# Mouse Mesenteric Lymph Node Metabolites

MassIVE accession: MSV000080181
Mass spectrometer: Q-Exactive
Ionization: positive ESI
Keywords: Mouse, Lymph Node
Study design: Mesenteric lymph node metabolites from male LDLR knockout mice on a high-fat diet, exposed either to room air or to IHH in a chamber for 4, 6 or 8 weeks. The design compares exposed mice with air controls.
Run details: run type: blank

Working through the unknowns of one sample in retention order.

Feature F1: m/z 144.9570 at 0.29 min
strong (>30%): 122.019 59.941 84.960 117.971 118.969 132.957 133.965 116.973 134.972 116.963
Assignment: Likely inorganic or metal-containing ion. This scan alone may not settle the call. (p = 0.78)

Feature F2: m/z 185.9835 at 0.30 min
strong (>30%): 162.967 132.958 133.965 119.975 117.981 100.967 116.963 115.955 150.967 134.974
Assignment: Likely inorganic or metal-containing ion. (p = 0.80)

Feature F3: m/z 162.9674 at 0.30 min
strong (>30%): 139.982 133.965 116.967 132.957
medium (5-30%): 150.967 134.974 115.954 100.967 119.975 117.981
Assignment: Likely inorganic or metal-containing ion. (p = 0.80)

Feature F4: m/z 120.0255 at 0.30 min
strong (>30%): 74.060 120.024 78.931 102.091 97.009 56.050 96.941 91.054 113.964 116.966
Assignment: Unassigned.

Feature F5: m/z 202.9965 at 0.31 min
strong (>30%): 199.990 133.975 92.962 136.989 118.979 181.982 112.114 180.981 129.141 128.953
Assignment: Unknown.

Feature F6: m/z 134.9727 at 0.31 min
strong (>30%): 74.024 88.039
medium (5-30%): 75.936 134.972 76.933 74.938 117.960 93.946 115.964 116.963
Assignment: Likely inorganic or metal-containing ion. (p = 0.80)

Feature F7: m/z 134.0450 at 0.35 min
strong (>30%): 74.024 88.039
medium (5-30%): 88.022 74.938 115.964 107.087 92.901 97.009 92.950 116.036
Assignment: Precursor loses CH2O2 to 88.039, C2H4O2 to 74.024. Likely Aspartic acid, NC(CC(=O)O)C(=O)O (C4H7NO4, [M+H]+). Class: Carboxylic acids and derivatives. (p = 0.83).
Possible structures for C4H7NO4 [M+H]+ (probability): Aspartic acid, NC(CC(=O)O)C(=O)O, p=0.83; none of these, p=0.17

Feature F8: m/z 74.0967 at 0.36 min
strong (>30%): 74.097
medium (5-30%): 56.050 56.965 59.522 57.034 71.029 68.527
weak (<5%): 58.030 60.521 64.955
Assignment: Tentative composition C4H12N+.

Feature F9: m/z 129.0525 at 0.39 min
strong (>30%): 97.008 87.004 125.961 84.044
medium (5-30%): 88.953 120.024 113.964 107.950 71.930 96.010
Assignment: Tentative composition C4H10NaO3+. The call may need more than this one scan. Some main peaks are unassigned, so the spectrum may be mixed.

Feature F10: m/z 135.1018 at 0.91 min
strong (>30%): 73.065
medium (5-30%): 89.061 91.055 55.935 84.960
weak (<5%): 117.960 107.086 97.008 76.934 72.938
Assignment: Precursor loses C2H6O to 89.061. Likely 2-(2-Ethoxyethoxy)ethanol, CCOCCOCCO (C6H14O3, [M+H]+). Class: Organooxygen compounds. (p = 0.80).
Possible structures for C6H14O3 [M+H]+ (probability): 2-(2-Ethoxyethoxy)ethanol, CCOCCOCCO, p=0.80; none of these, p=0.20

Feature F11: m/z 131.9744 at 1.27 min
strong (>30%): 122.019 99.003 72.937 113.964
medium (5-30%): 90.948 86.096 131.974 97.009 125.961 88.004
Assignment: Likely inorganic or metal-containing ion. (p = 0.80)

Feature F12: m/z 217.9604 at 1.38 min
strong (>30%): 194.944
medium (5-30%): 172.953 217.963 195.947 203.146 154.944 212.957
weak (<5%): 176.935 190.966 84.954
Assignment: Likely inorganic or metal-containing ion. (p = 0.80)

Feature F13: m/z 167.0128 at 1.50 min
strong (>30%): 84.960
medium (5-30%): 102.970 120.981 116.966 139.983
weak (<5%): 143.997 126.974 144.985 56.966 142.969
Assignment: Likely inorganic or metal-containing ion. (p = 0.80)

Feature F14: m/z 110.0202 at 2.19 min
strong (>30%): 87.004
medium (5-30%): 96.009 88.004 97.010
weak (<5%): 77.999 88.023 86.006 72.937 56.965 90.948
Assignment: Likely magnesium adduct ion: MgC2H7O2Na+. (p = 0.81)

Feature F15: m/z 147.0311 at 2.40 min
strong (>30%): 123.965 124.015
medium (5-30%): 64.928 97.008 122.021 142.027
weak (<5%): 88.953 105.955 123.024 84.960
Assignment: Likely inorganic or metal-containing ion. This scan alone may not settle the call. (p = 0.76)

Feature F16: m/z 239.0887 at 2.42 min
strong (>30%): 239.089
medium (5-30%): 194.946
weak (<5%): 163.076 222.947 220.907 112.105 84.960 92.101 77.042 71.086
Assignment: Tentative composition C10H16NaO5+. Another ion of the same compound would help confirm this.

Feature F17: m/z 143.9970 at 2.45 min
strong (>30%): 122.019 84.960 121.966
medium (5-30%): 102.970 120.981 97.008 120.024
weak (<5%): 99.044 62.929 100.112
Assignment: Likely inorganic or metal-containing ion. (p = 0.80)

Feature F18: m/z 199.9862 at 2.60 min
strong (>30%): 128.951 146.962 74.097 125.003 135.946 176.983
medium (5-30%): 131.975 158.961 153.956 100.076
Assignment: Likely inorganic or metal-containing ion. (p = 0.80)

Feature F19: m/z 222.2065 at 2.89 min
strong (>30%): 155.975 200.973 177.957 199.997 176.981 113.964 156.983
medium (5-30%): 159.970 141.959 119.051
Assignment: Unknown.

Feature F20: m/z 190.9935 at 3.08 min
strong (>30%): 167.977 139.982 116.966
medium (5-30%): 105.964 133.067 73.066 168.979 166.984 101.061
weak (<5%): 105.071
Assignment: Likely inorganic or metal-containing ion. (p = 0.80)

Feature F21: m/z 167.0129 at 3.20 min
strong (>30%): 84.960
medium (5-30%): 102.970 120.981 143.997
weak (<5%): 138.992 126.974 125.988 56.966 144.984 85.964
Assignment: Likely inorganic or metal-containing ion. (p = 0.80)

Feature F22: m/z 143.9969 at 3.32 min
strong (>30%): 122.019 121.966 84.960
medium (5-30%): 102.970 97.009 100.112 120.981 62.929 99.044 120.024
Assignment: Likely inorganic or metal-containing ion. (p = 0.80)

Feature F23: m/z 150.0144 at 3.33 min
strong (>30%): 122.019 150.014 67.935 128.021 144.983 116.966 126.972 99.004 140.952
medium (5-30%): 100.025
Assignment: Precursor loses CO to 122.019.

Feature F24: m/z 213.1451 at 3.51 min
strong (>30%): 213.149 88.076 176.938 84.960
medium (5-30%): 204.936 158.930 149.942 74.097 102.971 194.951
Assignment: Ion formula C10H22NaO3+; adduct and structure open. Another ion of the same compound would help confirm this. Some main peaks are unassigned, so the spectrum may be mixed.

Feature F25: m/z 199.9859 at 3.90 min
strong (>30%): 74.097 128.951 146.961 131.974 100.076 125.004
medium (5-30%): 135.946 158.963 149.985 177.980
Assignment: Likely inorganic or metal-containing ion. (p = 0.80)

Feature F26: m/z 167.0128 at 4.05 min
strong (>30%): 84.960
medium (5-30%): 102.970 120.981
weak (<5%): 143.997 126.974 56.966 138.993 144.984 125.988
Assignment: Likely inorganic or metal-containing ion. (p = 0.80)

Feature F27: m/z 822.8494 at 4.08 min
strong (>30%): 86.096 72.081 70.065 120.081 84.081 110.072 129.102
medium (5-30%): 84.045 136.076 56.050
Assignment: Small ions: 86.096 C5H12N+, 84.081 C5H10N+, 84.045 C4H6NO+, 72.081 C4H10N+, 70.065 C4H8N+, 56.050 C3H6N+. Often a marker: 86.096 (leucine or isoleucine immonium), 84.081 (lysine or pipecolate immonium), 84.045 (glutamate or glutamine fragment); isomers are possible.

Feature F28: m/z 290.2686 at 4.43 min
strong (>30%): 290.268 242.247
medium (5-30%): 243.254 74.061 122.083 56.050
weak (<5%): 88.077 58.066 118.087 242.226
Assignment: Ion C16H36NO3+, likely [M+H]+ of C16H35NO3; structure open. Class: Organonitrogen compounds. (p = 0.89).
Possible structures for C16H35NO3 [M+H]+ (probability): N,N-bis(2-hydroxyethyl)dodecan-1-amine oxide, CCCCCCCCCCCC[N+]([O-])(CCO)CCO, p=0.49; none of these, p=0.51

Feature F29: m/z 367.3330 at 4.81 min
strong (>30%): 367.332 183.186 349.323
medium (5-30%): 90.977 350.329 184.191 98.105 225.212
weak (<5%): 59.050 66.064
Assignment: Precursor loses H2O to 349.323. Assigned ions: 349.323 C22H41N2O+, 183.186 C11H23N2+, 59.050 C3H7O+. [M+H]+ of C22H42N2O2; best candidate, uncertain: 1,13-diazacyclotetracosane-2,14-dione, O=C1CCCCCCCCCCNC(=O)CCCCCCCCCCN1. (p = 0.55).
Possible structures for C22H42N2O2 [M+H]+ (probability): 1,13-diazacyclotetracosane-2,14-dione, O=C1CCCCCCCCCCNC(=O)CCCCCCCCCCN1, p=0.55; none of these, p=0.45

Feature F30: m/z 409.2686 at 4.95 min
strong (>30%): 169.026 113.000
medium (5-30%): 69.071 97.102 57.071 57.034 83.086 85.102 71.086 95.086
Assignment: Ion C20H42O6P+, likely [M+H]+ of C20H41O6P; structure open. (p = 0.89).
Possible structures for C20H41O6P [M+H]+ (probability): CCCCCCCCCCCCCCCC1OCC(COP(=O)(O)OC)O1 (in silico), p=0.19; none of these, p=0.81
